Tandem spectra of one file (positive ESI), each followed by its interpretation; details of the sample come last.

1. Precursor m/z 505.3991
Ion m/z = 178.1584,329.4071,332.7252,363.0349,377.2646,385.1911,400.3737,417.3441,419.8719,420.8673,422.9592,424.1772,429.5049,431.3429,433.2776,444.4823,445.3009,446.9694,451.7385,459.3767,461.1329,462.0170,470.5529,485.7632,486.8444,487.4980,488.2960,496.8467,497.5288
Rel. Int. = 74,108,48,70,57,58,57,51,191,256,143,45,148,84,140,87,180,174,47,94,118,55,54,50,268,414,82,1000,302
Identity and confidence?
Ion formula probably C30H53N2O4+. This scan alone may not settle the call. RT 14.7 min.

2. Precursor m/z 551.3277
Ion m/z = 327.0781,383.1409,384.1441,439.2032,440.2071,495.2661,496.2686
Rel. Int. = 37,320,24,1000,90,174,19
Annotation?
Mass differences fit C4H8 to 495.2661. Assigned ions: 439.2032 C26H32O4P+, 383.1409 C22H24O4P+. Likely formula C34H47O4P ([M+H]+, ion C34H48O4P+). RT 15.0 min.
Structure candidates for C34H47O4P [M+H]+, most likely first: 0.54 bis(2,4-ditert-butylphenyl) phenyl phosphate, CC(C)(C)c1ccc(OP(=O)(Oc2ccccc2)Oc2ccc(C(C)(C)C)cc2C(C)(C)C)c(C(C)(C)C)c1; 0.46 not listed

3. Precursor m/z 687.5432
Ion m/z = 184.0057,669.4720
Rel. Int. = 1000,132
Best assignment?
The ion is C38H76N2O6P+. This scan alone may not settle the call. RT 15.1 min.

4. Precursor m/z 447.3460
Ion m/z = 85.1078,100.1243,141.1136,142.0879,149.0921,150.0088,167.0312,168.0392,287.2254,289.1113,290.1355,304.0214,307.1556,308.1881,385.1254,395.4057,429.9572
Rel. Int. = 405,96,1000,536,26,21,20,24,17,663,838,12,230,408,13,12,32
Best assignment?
Ion formula probably C28H47O4+. This scan alone may not settle the call. Some main peaks are unassigned, so the spectrum may be mixed. RT 15.1 min.

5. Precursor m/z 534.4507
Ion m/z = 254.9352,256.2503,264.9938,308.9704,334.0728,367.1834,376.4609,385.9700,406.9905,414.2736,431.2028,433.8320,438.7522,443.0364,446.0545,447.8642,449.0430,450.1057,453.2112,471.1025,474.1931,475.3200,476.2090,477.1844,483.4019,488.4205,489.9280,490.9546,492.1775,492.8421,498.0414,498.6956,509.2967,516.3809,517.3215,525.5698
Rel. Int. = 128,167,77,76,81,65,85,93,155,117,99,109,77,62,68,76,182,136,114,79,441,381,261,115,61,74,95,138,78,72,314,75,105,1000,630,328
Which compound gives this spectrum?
Ion formula probably C33H60NO4+. This scan alone may not settle the call. Some main peaks are unassigned, so the spectrum may be mixed. RT 15.3 min.

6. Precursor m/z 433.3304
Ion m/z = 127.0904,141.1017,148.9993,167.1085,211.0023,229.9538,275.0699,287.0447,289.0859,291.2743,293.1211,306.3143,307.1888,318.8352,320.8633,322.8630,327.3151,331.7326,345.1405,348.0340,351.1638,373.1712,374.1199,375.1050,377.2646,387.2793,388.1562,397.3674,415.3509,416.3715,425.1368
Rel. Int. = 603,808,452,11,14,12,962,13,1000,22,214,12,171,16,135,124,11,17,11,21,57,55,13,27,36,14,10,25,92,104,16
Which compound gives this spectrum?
Ion formula probably C27H45O4+. This scan alone may not settle the call. Some main peaks are unassigned, so the spectrum may be mixed. RT 15.3 min.

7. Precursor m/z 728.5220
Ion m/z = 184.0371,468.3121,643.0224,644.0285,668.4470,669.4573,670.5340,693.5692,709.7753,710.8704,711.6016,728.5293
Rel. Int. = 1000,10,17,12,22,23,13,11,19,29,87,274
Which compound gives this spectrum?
Likely formula C40H74NO8P ([M+H]+, ion C40H75NO8P+). This scan alone may not settle the call. RT 15.6 min.

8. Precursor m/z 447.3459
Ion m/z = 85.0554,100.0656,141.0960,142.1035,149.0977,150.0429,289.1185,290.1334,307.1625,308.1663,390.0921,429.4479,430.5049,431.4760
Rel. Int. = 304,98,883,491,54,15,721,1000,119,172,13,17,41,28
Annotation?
Ion formula probably C28H47O4+. This scan alone may not settle the call. Some main peaks are unassigned, so the spectrum may be mixed. RT 15.6 min.

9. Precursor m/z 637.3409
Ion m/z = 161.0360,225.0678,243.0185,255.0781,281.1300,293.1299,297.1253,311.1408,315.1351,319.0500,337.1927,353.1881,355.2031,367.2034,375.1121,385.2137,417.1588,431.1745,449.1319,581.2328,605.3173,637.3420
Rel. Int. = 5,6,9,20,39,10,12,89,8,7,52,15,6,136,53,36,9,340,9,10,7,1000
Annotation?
Candidate ion formulas, none certain: C34H55O7P2+, score 0.57. If right, neutral C34H54O7P2, [M+H]+. If C34H55O7P2+: main product ions: 431.1745 C20H33O6P2+, 367.2034 C20H32O4P+, 311.1408 C16H24O4P+. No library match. RT 15.6 min.

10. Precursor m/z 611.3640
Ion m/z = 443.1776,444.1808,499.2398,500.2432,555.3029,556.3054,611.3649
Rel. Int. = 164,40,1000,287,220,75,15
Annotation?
Mass differences fit C4H8 to 555.3029. Fragments: 555.3029 C36H44O3P+, 499.2398 C32H36O3P+. Ion formula probably C40H52O3P+. RT 15.7 min.
Structure candidates for C40H51O3P [M+H]+, most likely first: 0.10 CC(C)(C)c1ccc(OP(Oc2ccc(-c3ccccc3)cc2)Oc2ccc(C(C)(C)C)cc2C(C)(C)C)c(C(C)(C)C)c1 (in silico); 0.90 not listed

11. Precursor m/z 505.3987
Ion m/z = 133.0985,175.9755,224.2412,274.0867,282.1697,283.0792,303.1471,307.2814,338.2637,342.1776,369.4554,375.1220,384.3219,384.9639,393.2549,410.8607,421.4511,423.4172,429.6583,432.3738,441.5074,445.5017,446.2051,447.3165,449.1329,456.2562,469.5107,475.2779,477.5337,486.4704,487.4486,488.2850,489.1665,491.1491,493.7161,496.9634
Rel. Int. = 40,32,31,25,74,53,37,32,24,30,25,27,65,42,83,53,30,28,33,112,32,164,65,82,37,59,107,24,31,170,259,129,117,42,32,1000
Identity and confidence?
Reads as siloxane background ion. This scan alone may not settle the call. RT 15.8 min.

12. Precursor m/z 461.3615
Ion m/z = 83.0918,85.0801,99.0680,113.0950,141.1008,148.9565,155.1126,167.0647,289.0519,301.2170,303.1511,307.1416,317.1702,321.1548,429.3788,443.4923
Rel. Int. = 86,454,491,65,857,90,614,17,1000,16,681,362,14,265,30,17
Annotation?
The ion is C29H49O4+. This scan alone may not settle the call. Some main peaks are unassigned, so the spectrum may be mixed. RT 16.2 min.

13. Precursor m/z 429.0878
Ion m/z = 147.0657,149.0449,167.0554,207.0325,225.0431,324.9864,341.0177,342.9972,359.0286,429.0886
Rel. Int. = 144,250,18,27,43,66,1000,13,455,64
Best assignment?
Reads as siloxane background ion. RT 16.2 min.

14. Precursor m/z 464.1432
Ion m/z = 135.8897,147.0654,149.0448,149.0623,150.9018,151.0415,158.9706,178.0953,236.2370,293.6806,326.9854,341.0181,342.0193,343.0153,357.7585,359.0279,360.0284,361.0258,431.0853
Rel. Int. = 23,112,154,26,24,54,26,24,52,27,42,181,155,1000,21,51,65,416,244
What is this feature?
Small ions: 149.0448 C5H9O5+, 147.0654 C6H11O4+. No formula scored well. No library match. RT 16.2 min.

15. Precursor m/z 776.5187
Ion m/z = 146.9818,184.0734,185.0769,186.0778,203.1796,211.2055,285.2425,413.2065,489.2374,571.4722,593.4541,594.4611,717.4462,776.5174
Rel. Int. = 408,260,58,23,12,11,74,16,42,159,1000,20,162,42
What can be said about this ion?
Mass differences fit C3H9N to 717.4462. Assigned ions: 717.4462 C39H67NaO8P+, 571.4722 C37H63O4+, 285.2425 C17H33O3+, 146.9818 C2H5NaO4P+. Tentatively the lipid PC 34:4 (C42H76NO8P, [M+Na]+). RT 16.4 min.

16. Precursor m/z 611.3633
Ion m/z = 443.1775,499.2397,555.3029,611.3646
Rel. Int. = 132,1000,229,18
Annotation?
Mass differences fit C4H8 to 555.3029. Assigned ions: 555.3029 C36H44O3P+, 499.2397 C32H36O3P+, 443.1775 C28H28O3P+. Ion formula probably C40H52O3P+. Likely class: Benzene and substituted derivatives. RT 16.4 min.
Structure candidates for C40H51O3P [M+H]+, most likely first: 0.10 CC(C)(C)c1ccc(OP(Oc2ccc(-c3ccccc3)cc2)Oc2ccc(C(C)(C)C)cc2C(C)(C)C)c(C(C)(C)C)c1 (in silico); 0.90 not listed

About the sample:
Source: Homo sapiens
This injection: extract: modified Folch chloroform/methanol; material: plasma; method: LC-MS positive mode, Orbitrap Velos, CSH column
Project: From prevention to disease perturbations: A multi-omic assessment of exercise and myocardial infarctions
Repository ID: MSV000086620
